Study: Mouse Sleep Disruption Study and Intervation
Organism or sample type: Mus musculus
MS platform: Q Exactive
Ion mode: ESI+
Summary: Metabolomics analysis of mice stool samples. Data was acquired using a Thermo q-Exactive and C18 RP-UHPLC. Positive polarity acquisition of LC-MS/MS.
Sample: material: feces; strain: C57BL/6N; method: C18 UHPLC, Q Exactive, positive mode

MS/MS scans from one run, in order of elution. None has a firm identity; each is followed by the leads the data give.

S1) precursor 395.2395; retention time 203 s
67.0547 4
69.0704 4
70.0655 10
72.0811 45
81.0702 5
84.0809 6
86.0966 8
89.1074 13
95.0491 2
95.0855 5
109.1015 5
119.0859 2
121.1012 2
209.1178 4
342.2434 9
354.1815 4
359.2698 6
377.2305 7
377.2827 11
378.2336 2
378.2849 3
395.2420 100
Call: Mass differences fit H2O to 377.2305. Fragments with one fitting formula: 109.1015 C8H13+, 95.0855 C7H11+, 89.1074 C4H13N2+, 86.0966 C5H12N+, 84.0809 C5H10N+, 81.0702 C6H9+, 72.0811 C4H10N+, 70.0655 C4H8N+, 69.0704 C5H9+, 67.0547 C5H7+. Ranked ion formulas (unconfirmed): C17H35N2O8+ (73% of fragment height).

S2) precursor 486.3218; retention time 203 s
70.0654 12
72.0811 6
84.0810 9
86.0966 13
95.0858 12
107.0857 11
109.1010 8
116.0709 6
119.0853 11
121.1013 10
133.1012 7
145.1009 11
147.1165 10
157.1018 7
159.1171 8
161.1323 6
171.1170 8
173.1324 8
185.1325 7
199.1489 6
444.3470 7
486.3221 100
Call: Ranked ion formulas (unconfirmed): C29H44NO5+ (96% of fragment height). If C29H44NO5+: peaks explained: 199.1489 C15H19+, 185.1325 C14H17+, 173.1324 C13H17+, 171.1170 C13H15+, 161.1323 C12H17+, 159.1171 C12H15+, 157.1018 C12H13+, 147.1165 C11H15+, 145.1009 C11H13+, 133.1012 C10H13+, 121.1013 C9H13+, 119.0853 C9H11+, 116.0709 C5H10NO2+, 109.1010 C8H13+, 107.0857 C8H11+, 95.0858 C7H11+, 86.0966 C5H12N+, 84.0810 C5H10N+, 72.0811 C4H10N+, 70.0654 C4H8N+.

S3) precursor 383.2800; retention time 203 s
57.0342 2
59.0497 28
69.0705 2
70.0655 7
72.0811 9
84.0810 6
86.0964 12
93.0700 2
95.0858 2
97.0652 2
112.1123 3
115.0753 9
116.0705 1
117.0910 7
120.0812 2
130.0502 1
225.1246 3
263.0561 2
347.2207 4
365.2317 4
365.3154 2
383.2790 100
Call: Fragments with one fitting formula: 130.0502 C5H8NO3+, 116.0705 C5H10NO2+, 112.1123 C7H14N+, 97.0652 C6H9O+, 95.0858 C7H11+, 93.0700 C7H9+, 86.0964 C5H12N+, 84.0810 C5H10N+, 72.0811 C4H10N+, 70.0655 C4H8N+, 69.0705 C5H9+, 59.0497 C3H7O+, 57.0342 C3H5O+.

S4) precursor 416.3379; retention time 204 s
55.0547 3 C4H7+
60.0812 6 C3H10N+
70.0655 4 C4H8N+
71.0858 5 C5H11+
72.0812 6 C4H10N+
81.0698 2 C6H9+
83.0857 3 C6H11+
84.0809 2 C5H10N+
86.0602 5 C4H8NO+
86.0966 5 C5H12N+
87.0440 2 C4H7O2+
95.0854 2 C7H11+
97.1010 4 C7H13+
99.0803 3 C6H11O+
102.0914 27 C5H12NO+
104.0705 5 C4H10NO2+
104.1070 7 C5H14NO+
107.0854 3 C8H11+
125.0966 3 C8H13O+
257.1870 3
397.2562 2
416.3369 100 precursor
Call: Ion formula probably C23H46NO5+. A better scan would help confirm this.

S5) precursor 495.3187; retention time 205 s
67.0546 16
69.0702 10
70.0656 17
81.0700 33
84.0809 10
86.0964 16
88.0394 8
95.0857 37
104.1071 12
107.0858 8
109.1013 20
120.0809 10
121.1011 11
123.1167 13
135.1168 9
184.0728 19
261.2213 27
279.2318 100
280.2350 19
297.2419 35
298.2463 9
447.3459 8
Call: Fragments with one fitting formula: 135.1168 C10H15+, 123.1167 C9H15+, 121.1011 C9H13+, 109.1013 C8H13+, 107.0858 C8H11+, 104.1071 C5H14NO+, 95.0857 C7H11+, 88.0394 C3H6NO2+, 86.0964 C5H12N+, 84.0809 C5H10N+, 81.0700 C6H9+, 70.0656 C4H8N+, 69.0702 C5H9+, 67.0546 C5H7+.

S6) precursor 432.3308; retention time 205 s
70.0654 8
71.0861 2
72.0811 6
74.0606 4
81.0701 2
84.0810 7
86.0966 15
89.0597 2
93.0702 2
95.0858 4
102.0550 2
109.1012 6 C8H13+
116.0714 4
118.0863 100
119.0897 4
120.0655 10
120.0809 4
121.1012 2
126.0552 4
133.1013 4 C10H13+
239.1393 5
432.3327 10 precursor
Call: Ion formula probably C23H46NO6+. The call may need more than this one scan.

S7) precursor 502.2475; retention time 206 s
70.0654 43
81.0700 13 C6H9+
84.0809 18
86.0964 32
95.0856 16 C7H11+
101.0597 12 C5H9O2+
116.0705 18
119.0856 13 C9H11+
159.1171 15 C12H15+
173.1319 13 C13H17+
187.1477 13 C14H19+
209.1324 14 C16H17+
210.1281 27 C15H16N+
243.1391 21 C16H19O2+
243.1712 19
351.2314 36
369.2423 100
370.2462 24
387.2521 50
388.2580 14
405.2636 48 C24H37O5+ (loss of H3NO3S)
406.2674 17
Call: The ion is C24H40NO8S+. Likely class: Steroids and steroid derivatives.

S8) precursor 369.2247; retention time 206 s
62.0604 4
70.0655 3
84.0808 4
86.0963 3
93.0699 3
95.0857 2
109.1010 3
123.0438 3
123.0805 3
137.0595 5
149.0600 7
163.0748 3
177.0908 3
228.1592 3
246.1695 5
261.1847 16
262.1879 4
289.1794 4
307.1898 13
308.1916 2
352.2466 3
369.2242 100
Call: Fragments with one fitting formula: 109.1010 C8H13+, 95.0857 C7H11+, 93.0699 C7H9+, 86.0963 C5H12N+, 84.0808 C5H10N+, 70.0655 C4H8N+, 62.0604 C2H8NO+.

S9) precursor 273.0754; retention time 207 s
81.0701 2
95.0492 15 C6H7O+
95.0854 2
107.0492 31 C7H7O+
108.0524 2
121.0286 2
121.0650 2
123.0441 98 C7H7O2+
124.0473 6
151.0391 30 C8H7O3+
152.0424 2
153.0183 12 C7H5O4+
179.0340 47 C9H7O4+ (loss of C6H6O)
180.0375 4
225.0546 2
227.0704 18 C14H11O3+ (loss of CH2O2)
228.0741 2
232.9286 2
245.0811 4
255.0653 29 C15H11O4+ (loss of H2O)
256.0685 5
273.0755 100 precursor
Call: [M+H]+ of C15H12O5; best candidate, uncertain: BIDD:ER0071, O=C1c2c(O)cc(O)cc2OCC1c1ccc(O)cc1. Likely class: Isoflavonoids.
Ranked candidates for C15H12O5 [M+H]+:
BIDD:ER0071, O=C1c2c(O)cc(O)cc2OCC1c1ccc(O)cc1 0.53
6-Hydroxydihydrodaidzein, O=C1c2cc(O)c(O)cc2OCC1c1ccc(O)cc1 0.18
8-Hydroxydihydrodaidzein, O=C1c2ccc(O)c(O)c2OCC1c1ccc(O)cc1 0.05
7,8-dihydroxy-3-(4-hydroxyphenyl)-3,4-dihydrochromen-2-one, O=C1Oc2c(ccc(O)c2O)CC1c1ccc(O)cc1 0.04
other 0.20

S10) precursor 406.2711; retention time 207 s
69.0702 10 C5H9+
70.0655 19 C4H8N+
72.0812 33 C4H10N+
81.0702 9 C6H9+
84.0809 10 C5H10N+
86.0966 89 C5H12N+
95.0856 15 C7H11+
107.0856 12 C8H11+
109.1013 9 C8H13+
120.0809 100
121.1012 9 C9H13+
145.1010 8 C11H13+
146.1175 32 C7H16NO2+
147.1170 9 C11H15+
233.1651 65 C14H21N2O+
261.1597 17 C15H21N2O2+
343.2637 10
351.2321 13 C22H29N3O+•
353.2487 24 C22H31N3O+•
369.2403 10
371.2598 17
387.2522 11 C22H33N3O3+•
Call: Ion C22H36N3O4+, likely [M+H]+ of C22H35N3O4; structure open.

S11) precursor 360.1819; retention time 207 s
69.0704 11 C5H9+
70.0654 22
72.0810 10
81.0701 43 C6H9+
84.0808 25
86.0965 41
93.0699 26 C7H9+
95.0491 42 C6H7O+
95.0856 43 C7H11+
105.0335 29 C7H5O+
107.0856 22 C8H11+
109.0647 35 C7H9O+
109.1013 20 C8H13+
121.1011 28 C9H13+
123.1169 22 C9H15+
135.1168 21 C10H15+
163.0755 100 C10H11O2+
166.0858 27 C9H12NO2+
215.0817 25
228.0479 43
274.0528 11
325.1995 18
Call: Ion formula probably C20H26NO5+.

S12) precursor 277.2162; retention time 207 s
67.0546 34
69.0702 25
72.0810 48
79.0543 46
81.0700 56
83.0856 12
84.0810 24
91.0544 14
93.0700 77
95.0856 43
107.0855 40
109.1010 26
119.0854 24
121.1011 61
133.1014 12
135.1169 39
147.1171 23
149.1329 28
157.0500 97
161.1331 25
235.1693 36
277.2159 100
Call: Mass differences fit C3H6 to 235.1693. Fragments with one fitting formula: 161.1331 C12H17+, 149.1329 C11H17+, 147.1171 C11H15+, 135.1169 C10H15+, 133.1014 C10H13+, 121.1011 C9H13+, 119.0854 C9H11+, 109.1010 C8H13+, 107.0855 C8H11+, 95.0856 C7H11+, 93.0700 C7H9+, 91.0544 C7H7+, 84.0810 C5H10N+, 83.0856 C6H11+, 81.0700 C6H9+, 79.0543 C6H7+, 72.0810 C4H10N+, 69.0702 C5H9+, 67.0546 C5H7+.

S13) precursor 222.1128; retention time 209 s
58.0656 49 C3H8N+
73.0287 43 C3H5O2+
81.0700 10 C6H9+
89.0597 19
90.9766 10
91.0542 12 C7H7+
93.0699 9 C7H9+
95.0854 8 C7H11+
109.1014 5 C8H13+
119.0491 43 C8H7O+
135.0441 8 C8H7O2+ (loss of C4H9NO)
136.0994 5
149.0235 8 C8H5O3+ (loss of C4H11N)
149.0706 4
163.0391 19 C9H7O3+ (loss of C3H9N)
176.9804 5
177.1388 20
178.1224 44 C11H16NO+ (loss of CO2)
179.1261 4
179.1536 8
199.9961 14
222.1126 100 precursor
Call: Ion formula probably C12H16NO3+.

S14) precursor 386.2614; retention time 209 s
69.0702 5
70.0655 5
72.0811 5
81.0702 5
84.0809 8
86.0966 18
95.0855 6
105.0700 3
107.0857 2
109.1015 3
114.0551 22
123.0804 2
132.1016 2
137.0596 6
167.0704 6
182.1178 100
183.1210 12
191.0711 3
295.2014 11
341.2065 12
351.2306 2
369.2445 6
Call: Fragments with one fitting formula: 114.0551 C5H8NO2+, 95.0855 C7H11+, 86.0966 C5H12N+, 84.0809 C5H10N+, 81.0702 C6H9+, 70.0655 C4H8N+, 69.0702 C5H9+.

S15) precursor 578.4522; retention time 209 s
69.0703 6 C5H9+
70.0655 29 C4H8N+
72.0809 8 C4H10N+
84.0809 23 C5H10N+
86.0965 34 C5H12N+
95.0859 4 C7H11+
100.0757 50 C5H10NO+
101.0787 6
110.0713 8 C5H8N3+
114.0917 5 C6H12NO+
116.0712 4 C5H10NO2+
120.0809 16
130.0649 6 C9H8N+
140.0689 7
159.0916 18 C10H11N2+
215.1397 13 C10H19N2O3+
301.1553 4 C17H21N2O3+
336.7407 4
490.4501 4
542.4277 6
560.4446 7 C33H58N3O4+ (loss of H2O)
578.4531 100 precursor
Call: [M+H]+ of C33H59N3O5; probably N-acetyl-spermidine-CA, CC(=O)NCCCCNCCCNC(=O)CCC(C)C1CCC2C3C(O)CC4CC(O)CCC4(C)C3CC(O)C12C or a near isomer. A better scan would help confirm this.
Ranked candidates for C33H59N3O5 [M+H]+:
CC(=O)NCCCCNCCCNC(=O)CCC(C)C1CCC2C3C(O)C(O)C4CC(O)CCC4(C)C3CCC12C 0.17
N-acetyl-spermidine-CA, CC(=O)NCCCCNCCCNC(=O)CCC(C)C1CCC2C3C(O)CC4CC(O)CCC4(C)C3CC(O)C12C 0.13
CC(=O)NCCCNCCCCNC(=O)CCC(C)C1CCC2C3C(O)CC4CC(O)CCC4(C)C3CC(O)C12C (in silico) 0.04
other 0.66

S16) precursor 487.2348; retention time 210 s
86.0966 9
95.0855 10 C7H11+
107.0855 10 C8H11+
109.1014 11 C8H13+
145.1013 15 C11H13+
147.1170 15 C11H15+
159.1173 12 C12H15+
197.1326 17 C15H17+
199.1478 10 C15H19+
213.1640 11 C16H21+
243.1379 66 C16H19O2+
244.1419 11
245.1536 10 C16H21O2+
271.1685 12 C18H23O2+
307.2415 47 C23H31+
308.2455 12
335.2366 28
353.2481 100
354.2513 26
371.2579 37
372.2622 11
389.2689 18 C24H37O4+ (loss of H2O4S)
Call: Ion C24H39O8S+, likely [M+H]+ of C24H38O8S; structure open. Likely class: Steroids and steroid derivatives.

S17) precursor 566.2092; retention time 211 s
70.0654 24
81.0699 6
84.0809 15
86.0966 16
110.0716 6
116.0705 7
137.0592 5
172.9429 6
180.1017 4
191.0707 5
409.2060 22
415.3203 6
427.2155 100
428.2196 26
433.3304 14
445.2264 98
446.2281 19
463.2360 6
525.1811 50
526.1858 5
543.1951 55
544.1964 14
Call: Fragments with one fitting formula: 116.0705 C5H10NO2+, 86.0966 C5H12N+, 84.0809 C5H10N+, 81.0699 C6H9+, 70.0654 C4H8N+.

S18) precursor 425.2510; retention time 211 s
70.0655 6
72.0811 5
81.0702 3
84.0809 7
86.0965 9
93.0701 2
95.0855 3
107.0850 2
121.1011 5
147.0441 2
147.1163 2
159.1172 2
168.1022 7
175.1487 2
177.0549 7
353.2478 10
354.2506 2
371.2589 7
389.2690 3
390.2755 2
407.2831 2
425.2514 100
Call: Fragments with one fitting formula: 159.1172 C12H15+, 147.1163 C11H15+, 121.1011 C9H13+, 107.0850 C8H11+, 95.0855 C7H11+, 93.0701 C7H9+, 86.0965 C5H12N+, 84.0809 C5H10N+, 81.0702 C6H9+, 72.0811 C4H10N+, 70.0655 C4H8N+.

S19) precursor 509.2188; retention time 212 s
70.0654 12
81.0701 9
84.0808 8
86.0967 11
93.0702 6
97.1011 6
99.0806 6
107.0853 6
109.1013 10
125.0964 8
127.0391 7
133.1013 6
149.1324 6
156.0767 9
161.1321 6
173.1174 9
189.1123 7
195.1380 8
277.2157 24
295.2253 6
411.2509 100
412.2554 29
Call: Fragments with one fitting formula: 161.1321 C12H17+, 149.1324 C11H17+, 133.1013 C10H13+, 109.1013 C8H13+, 107.0853 C8H11+, 97.1011 C7H13+, 93.0702 C7H9+, 86.0967 C5H12N+, 84.0808 C5H10N+, 81.0701 C6H9+, 70.0654 C4H8N+.

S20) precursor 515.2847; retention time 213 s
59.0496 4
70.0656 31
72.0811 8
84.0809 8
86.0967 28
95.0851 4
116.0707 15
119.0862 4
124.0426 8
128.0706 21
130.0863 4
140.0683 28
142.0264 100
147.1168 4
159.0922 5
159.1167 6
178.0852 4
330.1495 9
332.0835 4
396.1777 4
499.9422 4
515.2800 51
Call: Fragments with one fitting formula: 159.1167 C12H15+, 116.0707 C5H10NO2+, 86.0967 C5H12N+, 84.0809 C5H10N+, 72.0811 C4H10N+, 70.0656 C4H8N+.

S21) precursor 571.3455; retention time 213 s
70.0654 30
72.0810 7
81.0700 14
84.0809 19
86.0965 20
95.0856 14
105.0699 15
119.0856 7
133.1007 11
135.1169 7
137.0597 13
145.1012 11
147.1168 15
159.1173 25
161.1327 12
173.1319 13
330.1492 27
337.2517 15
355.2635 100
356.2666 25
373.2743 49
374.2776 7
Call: Fragments with one fitting formula: 161.1327 C12H17+, 159.1173 C12H15+, 147.1168 C11H15+, 145.1012 C11H13+, 135.1169 C10H15+, 133.1007 C10H13+, 119.0856 C9H11+, 105.0699 C8H9+, 95.0856 C7H11+, 86.0965 C5H12N+, 84.0809 C5H10N+, 81.0700 C6H9+, 72.0810 C4H10N+, 70.0654 C4H8N+.

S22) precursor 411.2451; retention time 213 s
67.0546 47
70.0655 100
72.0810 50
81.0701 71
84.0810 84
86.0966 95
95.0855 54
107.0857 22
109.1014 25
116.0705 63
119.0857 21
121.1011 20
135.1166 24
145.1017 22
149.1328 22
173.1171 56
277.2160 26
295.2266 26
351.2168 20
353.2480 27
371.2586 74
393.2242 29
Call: Fragments with one fitting formula: 149.1328 C11H17+, 145.1017 C11H13+, 135.1166 C10H15+, 121.1011 C9H13+, 119.0857 C9H11+, 116.0705 C5H10NO2+, 109.1014 C8H13+, 107.0857 C8H11+, 95.0855 C7H11+, 86.0966 C5H12N+, 84.0810 C5H10N+, 81.0701 C6H9+, 72.0810 C4H10N+, 70.0655 C4H8N+, 67.0546 C5H7+.
